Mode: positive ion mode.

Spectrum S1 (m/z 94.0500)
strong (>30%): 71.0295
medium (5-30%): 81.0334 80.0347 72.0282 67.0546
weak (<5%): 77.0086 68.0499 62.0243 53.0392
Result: Unknown. Observed at 0.1 min.

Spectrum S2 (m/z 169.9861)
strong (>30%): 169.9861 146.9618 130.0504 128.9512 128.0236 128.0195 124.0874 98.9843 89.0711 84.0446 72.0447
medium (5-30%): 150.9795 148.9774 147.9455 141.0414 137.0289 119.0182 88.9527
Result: No annotation. Observed at 0.4 min.

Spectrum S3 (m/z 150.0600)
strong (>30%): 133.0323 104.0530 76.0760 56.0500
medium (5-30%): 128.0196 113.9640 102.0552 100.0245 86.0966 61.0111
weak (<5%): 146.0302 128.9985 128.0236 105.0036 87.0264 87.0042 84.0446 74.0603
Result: Small ions: 102.0552 C4H8NO2+, 86.0966 C5H12N+, 76.0760 C3H10NO+, 56.0500 C3H6N+. Observed at 0.4 min.

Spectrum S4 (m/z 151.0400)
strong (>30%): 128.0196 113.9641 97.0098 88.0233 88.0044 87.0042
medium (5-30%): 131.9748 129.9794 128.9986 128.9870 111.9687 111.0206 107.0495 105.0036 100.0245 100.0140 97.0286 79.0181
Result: Neutral losses: CO2 to 107.0495. Small ions: 107.0495 C7H7O+, 97.0286 C5H5O2+, 79.0181 C5H3O+. Observed at 0.6 min.

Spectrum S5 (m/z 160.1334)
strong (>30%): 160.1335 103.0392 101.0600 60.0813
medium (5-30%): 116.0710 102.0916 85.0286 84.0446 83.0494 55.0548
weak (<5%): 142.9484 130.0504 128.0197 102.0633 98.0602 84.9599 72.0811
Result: [M]+ of C8H18NO2; best candidate, uncertain: (2-hydroxy-4-oxopentyl)-trimethylazanium, CC(=O)CC(O)C[N+](C)(C)C. Observed at 0.3 min.
Annotated peaks: m/z 160.1335 precursor; m/z 116.0710 C5H10NO2+ loss of C3H8; m/z 102.0916 C5H12NO+ loss of C3H6O; m/z 101.0600 C5H9O2+ loss of C3H9N; m/z 85.0286 C4H5O2+ loss of C4H13N; m/z 84.0446 C4H6NO+ loss of C4H12O; m/z 83.0494 C5H7O+ loss of C3H11NO; m/z 60.0813 C3H10N+ loss of C5H8O2; m/z 55.0548 C4H7+ loss of C4H11NO2
Possible structures (probability): (2-hydroxy-4-oxopentyl)-trimethylazanium, CC(=O)CC(O)C[N+](C)(C)C as [M]+: 0.57; 4-aminovaleric acid betaine, CC(CCC(=O)[O-])[N+](C)(C)C as [M+H]+: 0.04; not listed: 0.39

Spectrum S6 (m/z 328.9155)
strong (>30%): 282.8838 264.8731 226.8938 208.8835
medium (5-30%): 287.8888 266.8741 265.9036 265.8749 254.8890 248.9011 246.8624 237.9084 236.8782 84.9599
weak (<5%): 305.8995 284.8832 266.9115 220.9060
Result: Likely inorganic or metal-containing ion. Observed at 0.2 min.

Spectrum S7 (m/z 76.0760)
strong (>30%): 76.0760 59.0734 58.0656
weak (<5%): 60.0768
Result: [M+H]+ of C3H9NO, probably Trimethylamine N-oxide, C[N+](C)(C)[O-]. Likely class: Organonitrogen compounds. Observed at 0.3 min.
Annotated peaks: m/z 76.0760 precursor; m/z 58.0656 C3H8N+ loss of H2O
Possible structures for C3H9NO [M+H]+ (probability): Trimethylamine N-oxide, C[N+](C)(C)[O-]: 0.79; not listed: 0.21

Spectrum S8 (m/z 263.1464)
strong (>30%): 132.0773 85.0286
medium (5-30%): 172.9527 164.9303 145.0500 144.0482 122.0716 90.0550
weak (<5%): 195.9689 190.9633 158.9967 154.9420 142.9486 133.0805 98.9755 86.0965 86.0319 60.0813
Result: [2M+H]+ of C4H9N3O2; best candidate, uncertain: Creatine, CN(CC(=O)O)C(=N)N. Another ion of the same compound would help confirm this. Observed at 0.4 min.
Annotated peaks: m/z 132.0773 C4H10N3O2+ loss of C4H9N3O2; m/z 122.0716 C6H8N3+ loss of C2H11N3O4; m/z 90.0550 C3H8NO2+ loss of C5H11N5O2; m/z 85.0286 C4H5O2+ loss of C4H14N6O2; m/z 60.0813 C3H10N+

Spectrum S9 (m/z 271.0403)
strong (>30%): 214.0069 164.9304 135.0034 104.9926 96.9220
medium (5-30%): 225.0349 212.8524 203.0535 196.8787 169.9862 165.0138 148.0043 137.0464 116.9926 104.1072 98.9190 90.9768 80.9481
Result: Neutral losses: CH2O2 to 225.0349, C6H12O6 to 90.9768. Observed at 0.3 min.

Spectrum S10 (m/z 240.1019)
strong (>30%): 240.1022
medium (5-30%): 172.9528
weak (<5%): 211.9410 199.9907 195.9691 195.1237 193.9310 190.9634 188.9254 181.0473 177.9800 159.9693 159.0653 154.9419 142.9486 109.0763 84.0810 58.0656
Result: Small ions: 109.0763 C6H9N2+, 84.0810 C5H10N+, 58.0656 C3H8N+. Observed at 0.5 min.

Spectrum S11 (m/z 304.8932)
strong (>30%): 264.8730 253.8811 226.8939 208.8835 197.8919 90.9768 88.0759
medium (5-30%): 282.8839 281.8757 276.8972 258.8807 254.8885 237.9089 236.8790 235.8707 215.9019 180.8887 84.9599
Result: Likely inorganic or metal-containing ion. Observed at 0.1 min.

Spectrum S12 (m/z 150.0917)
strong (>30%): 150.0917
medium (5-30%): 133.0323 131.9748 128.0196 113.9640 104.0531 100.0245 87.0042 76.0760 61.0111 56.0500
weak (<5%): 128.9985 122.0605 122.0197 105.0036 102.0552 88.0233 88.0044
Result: Tentative composition C9H12NO+. Observed at 0.5 min.

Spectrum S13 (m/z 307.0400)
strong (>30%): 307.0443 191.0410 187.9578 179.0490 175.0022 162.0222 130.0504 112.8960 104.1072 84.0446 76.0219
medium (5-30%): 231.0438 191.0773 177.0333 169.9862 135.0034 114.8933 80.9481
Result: Small ions: 104.1072 C5H14NO+, 84.0446 C4H6NO+. Observed at 0.3 min.

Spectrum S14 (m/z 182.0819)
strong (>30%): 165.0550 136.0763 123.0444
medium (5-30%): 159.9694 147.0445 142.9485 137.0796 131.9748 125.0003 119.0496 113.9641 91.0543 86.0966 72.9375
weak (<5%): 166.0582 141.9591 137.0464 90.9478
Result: [M+H]+ of C9H11NO3, probably Tyrosine, NC(Cc1ccc(O)cc1)C(=O)O. Likely class: Carboxylic acids and derivatives. Observed at 0.3 min.
Annotated peaks: m/z 165.0550 C9H9O3+ loss of NH3; m/z 147.0445 C9H7O2+ loss of H2O + NH3; m/z 136.0763 C8H10NO+ tyrosine immonium; m/z 123.0444 C7H7O2+ loss of C2H5NO; m/z 119.0496 C8H7O+ loss of CH5NO2; m/z 91.0543 C7H7+ benzyl/tropylium
Possible structures for C9H11NO3 [M+H]+ (probability): Tyrosine, NC(Cc1ccc(O)cc1)C(=O)O: 0.89; not listed: 0.11

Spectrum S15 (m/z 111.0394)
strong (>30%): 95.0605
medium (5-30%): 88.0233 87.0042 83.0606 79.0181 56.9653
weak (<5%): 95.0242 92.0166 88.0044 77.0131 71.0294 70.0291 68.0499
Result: No annotation. Observed at 0.3 min.

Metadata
Organism or sample type: Mus musculus
Mass spectrometer: Q Exactive
Study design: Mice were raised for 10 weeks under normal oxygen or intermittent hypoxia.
Sample metadata: material: pulmonary artery
Data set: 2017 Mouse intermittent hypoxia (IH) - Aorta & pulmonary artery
